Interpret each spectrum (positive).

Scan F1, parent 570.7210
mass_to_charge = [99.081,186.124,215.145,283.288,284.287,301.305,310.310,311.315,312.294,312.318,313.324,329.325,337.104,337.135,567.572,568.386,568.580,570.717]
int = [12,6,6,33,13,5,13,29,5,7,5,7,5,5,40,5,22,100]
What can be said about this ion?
By mass alone: 99.081 C6H11O+. No confident formula. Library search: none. Observed at 9.0 min.

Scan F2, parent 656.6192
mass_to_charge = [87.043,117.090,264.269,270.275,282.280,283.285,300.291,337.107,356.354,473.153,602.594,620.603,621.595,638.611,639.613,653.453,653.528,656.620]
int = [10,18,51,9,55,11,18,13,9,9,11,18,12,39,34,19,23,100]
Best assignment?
Likely the lipid Cer 40:0;O4 (C40H81NO5, [M+H]+). Observed at 9.0 min.

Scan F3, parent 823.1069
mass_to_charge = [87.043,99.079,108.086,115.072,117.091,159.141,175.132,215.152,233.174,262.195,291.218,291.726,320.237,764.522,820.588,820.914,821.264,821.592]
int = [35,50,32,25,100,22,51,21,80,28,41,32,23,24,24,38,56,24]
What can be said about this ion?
By mass alone: 117.091 C6H13O2+, 87.043 C4H7O2+. No confident formula. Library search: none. Observed at 9.0 min.

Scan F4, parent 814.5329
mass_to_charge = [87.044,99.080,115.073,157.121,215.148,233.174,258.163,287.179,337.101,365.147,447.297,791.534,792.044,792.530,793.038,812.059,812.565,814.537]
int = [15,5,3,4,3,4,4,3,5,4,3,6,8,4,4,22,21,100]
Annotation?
By mass alone: 99.080 C6H11O+, 87.044 C4H7O2+. No confident formula. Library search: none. Observed at 9.0 min.

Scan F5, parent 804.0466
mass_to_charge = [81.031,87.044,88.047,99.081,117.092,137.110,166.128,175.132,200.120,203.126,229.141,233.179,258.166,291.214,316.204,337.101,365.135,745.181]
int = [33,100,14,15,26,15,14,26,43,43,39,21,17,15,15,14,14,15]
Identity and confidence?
By mass alone: 117.092 C6H13O2+, 99.081 C6H11O+, 87.044 C4H7O2+. No confident formula. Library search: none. Observed at 9.0 min.

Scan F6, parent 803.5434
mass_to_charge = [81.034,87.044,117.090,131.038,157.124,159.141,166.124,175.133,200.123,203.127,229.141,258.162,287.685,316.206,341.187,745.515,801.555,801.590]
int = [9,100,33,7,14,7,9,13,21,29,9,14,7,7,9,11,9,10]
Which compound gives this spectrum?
Best ion formula, uncertain: C48H76NaO8+. A better scan would help confirm this. Observed at 9.0 min.

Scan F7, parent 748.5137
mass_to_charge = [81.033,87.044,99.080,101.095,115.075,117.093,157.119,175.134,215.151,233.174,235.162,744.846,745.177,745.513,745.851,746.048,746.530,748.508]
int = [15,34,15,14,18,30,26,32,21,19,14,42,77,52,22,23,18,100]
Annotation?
By mass alone: 87.044 C4H7O2+. No confident formula. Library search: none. Observed at 9.0 min.

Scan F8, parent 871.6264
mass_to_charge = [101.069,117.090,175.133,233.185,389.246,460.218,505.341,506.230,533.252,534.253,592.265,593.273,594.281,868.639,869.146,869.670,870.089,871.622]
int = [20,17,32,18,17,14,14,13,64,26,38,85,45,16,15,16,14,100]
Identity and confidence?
No confident formula. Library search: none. Observed at 9.1 min.

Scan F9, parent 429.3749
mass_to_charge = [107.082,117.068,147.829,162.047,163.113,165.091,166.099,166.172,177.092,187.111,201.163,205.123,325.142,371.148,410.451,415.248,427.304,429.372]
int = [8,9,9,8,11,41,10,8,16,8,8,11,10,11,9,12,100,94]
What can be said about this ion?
Composition C29H49O2+; not identified further. A better scan would help confirm this. Observed at 9.1 min.

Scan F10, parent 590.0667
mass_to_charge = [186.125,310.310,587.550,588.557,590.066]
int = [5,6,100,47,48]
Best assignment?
Reads as inorganic or metal-containing ion. A better scan would help confirm this. Observed at 9.1 min.

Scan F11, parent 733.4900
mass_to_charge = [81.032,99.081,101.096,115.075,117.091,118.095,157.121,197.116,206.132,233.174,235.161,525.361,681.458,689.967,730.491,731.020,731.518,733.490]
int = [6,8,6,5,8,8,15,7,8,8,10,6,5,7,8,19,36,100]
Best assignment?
By mass alone: 117.091 C6H13O2+, 101.096 C6H13O+, 99.081 C6H11O+. No confident formula. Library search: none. Observed at 9.1 min.

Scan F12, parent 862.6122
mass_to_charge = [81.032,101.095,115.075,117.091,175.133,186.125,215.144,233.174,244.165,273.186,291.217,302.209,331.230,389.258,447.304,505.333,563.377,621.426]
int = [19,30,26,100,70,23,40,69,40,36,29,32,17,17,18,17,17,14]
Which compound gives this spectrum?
By mass alone: 117.091 C6H13O2+, 115.075 C6H11O2+. No confident formula. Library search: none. Observed at 9.1 min.

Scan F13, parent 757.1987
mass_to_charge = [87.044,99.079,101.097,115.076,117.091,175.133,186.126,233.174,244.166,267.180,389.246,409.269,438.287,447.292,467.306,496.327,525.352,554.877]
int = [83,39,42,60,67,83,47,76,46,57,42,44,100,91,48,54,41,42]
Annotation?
By mass alone: 115.076 C6H11O2+, 101.097 C6H13O+, 87.044 C4H7O2+. No confident formula. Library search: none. Observed at 9.1 min.

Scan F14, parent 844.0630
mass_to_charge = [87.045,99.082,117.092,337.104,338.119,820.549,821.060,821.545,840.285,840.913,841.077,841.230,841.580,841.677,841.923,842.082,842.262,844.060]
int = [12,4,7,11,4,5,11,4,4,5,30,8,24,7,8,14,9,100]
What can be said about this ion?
By mass alone: 117.092 C6H13O2+, 87.045 C4H7O2+. No confident formula. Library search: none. Observed at 9.1 min.

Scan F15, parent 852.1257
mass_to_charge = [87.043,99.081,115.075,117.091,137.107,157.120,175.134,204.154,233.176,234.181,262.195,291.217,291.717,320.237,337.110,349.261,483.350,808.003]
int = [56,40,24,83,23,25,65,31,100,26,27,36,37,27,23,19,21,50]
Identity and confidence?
By mass alone: 137.107 C8H13N2+, 117.091 C6H13O2+, 99.081 C6H11O+. No confident formula. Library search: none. Observed at 9.1 min.

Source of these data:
Species: Homo sapiens
Instrument: maXis
Material: feces
Title: Danone fermentation study
